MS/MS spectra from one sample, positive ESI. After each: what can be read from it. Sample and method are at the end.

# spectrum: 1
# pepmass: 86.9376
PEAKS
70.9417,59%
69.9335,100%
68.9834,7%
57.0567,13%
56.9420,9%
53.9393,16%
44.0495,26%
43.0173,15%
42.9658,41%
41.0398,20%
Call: No formula scored well. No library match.

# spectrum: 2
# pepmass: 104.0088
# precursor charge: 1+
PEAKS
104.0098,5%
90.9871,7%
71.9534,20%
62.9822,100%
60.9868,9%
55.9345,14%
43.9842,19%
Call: Reads as inorganic or metal-containing ion.

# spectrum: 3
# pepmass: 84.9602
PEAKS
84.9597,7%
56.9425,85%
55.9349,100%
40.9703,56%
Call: Reads as inorganic or metal-containing ion.

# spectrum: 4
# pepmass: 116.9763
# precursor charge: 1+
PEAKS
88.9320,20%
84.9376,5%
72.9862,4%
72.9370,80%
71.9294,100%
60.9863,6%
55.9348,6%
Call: Reads as inorganic or metal-containing ion.

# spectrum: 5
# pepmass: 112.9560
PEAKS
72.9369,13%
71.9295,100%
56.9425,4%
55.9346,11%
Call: Reads as inorganic or metal-containing ion.

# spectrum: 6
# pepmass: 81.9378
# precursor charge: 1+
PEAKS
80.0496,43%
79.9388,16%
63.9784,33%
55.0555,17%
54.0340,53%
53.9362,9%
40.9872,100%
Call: Reads as inorganic or metal-containing ion. This scan alone may not settle the call.

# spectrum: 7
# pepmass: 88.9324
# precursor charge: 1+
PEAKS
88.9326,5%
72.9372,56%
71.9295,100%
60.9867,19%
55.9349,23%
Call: Reads as inorganic or metal-containing ion.

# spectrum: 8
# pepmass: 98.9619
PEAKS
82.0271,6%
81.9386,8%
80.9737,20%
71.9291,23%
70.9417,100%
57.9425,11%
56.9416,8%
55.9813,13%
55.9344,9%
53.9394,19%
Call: Reads as inorganic or metal-containing ion.

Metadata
Species: Homo sapiens
Mass spectrometer: 6545 Q-TOF LC/MS
Study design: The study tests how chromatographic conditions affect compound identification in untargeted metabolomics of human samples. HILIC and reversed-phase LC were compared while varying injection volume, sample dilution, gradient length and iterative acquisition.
Dose: 50 uL injection
Title: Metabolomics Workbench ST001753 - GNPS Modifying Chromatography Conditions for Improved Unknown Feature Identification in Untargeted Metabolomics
